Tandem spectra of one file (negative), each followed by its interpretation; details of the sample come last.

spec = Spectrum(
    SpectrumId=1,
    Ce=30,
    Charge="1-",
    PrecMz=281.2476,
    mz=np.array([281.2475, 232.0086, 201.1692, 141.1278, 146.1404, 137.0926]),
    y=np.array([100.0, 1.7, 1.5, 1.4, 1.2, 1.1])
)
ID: Best ion formula, uncertain: C18H33O2-. This scan alone may not settle the call. RT = 286 s

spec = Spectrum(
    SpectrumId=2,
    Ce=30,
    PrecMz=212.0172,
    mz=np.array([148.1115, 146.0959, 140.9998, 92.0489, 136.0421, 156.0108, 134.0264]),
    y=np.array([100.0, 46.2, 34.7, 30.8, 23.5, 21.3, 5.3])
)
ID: Unknown. The spectrum may be mixed. RT = 287 s

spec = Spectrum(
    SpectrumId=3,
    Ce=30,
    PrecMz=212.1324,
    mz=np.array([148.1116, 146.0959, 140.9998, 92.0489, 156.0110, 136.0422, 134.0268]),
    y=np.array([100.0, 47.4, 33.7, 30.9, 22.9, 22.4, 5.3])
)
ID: Unknown. The spectrum may be mixed. RT = 287 s

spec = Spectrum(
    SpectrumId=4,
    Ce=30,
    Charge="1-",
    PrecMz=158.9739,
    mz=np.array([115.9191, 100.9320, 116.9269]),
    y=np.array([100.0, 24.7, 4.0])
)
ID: Likely inorganic or metal-containing ion. RT = 287 s

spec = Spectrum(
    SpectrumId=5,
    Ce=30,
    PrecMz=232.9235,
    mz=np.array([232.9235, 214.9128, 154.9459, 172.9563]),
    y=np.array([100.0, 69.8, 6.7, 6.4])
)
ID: Likely inorganic or metal-containing ion. RT = 287 s

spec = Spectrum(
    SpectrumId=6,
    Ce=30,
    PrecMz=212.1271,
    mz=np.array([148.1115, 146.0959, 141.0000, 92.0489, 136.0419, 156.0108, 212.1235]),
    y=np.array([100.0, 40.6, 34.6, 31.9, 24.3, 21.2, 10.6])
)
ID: No annotation. RT = 287 s

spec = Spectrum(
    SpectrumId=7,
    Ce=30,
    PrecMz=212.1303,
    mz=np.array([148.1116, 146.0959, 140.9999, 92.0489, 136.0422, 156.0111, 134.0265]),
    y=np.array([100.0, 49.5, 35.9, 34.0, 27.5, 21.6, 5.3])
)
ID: No annotation. The spectrum may be mixed. RT = 288 s

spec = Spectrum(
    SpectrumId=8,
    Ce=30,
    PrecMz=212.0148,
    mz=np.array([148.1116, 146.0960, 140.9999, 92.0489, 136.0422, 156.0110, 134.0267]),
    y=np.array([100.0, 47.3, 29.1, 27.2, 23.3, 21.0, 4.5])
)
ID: Unknown. The spectrum may be mixed. RT = 288 s

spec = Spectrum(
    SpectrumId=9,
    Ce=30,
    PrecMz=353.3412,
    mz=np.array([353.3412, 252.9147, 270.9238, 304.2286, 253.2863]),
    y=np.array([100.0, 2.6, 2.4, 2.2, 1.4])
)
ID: Best ion formula, uncertain: C23H45O2-. This scan alone may not settle the call. RT = 288 s

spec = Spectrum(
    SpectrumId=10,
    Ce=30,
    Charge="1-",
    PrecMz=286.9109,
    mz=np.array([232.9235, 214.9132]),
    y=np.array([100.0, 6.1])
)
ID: Likely inorganic or metal-containing ion. This scan alone may not settle the call. RT = 288 s

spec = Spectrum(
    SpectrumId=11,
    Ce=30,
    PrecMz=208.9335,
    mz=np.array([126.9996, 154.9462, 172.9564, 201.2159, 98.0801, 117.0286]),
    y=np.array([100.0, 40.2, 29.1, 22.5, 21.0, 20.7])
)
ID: Best ion formula, uncertain: C7H4Cl3O-. This scan alone may not settle the call. Some main peaks are unassigned, so the spectrum may be mixed. RT = 288 s

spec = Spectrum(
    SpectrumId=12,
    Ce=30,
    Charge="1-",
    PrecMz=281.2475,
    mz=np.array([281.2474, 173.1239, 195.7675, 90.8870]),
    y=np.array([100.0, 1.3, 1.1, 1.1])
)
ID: Best ion formula, uncertain: C18H33O2-. This scan alone may not settle the call. RT = 289 s

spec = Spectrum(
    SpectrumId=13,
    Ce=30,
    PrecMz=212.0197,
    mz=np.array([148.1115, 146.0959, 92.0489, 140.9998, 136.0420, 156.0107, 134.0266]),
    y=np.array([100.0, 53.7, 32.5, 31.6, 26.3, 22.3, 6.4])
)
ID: No confident match or formula. The spectrum may be mixed. RT = 289 s

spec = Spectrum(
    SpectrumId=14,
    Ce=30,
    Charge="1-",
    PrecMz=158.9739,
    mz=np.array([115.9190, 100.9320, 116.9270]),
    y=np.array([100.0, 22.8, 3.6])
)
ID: Likely inorganic or metal-containing ion. RT = 290 s

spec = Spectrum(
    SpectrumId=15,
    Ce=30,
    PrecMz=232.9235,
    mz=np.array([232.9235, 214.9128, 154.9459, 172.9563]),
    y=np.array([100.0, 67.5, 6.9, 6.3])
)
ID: Likely inorganic or metal-containing ion. RT = 290 s

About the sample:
Species: Homo sapiens
Instrument: Thermo Q Exactive Plus Orbitrap
Run details: method: CSH, negative mode; material: jejunum lumen supernatant; time: time point 20; factor: Time point 20
Study: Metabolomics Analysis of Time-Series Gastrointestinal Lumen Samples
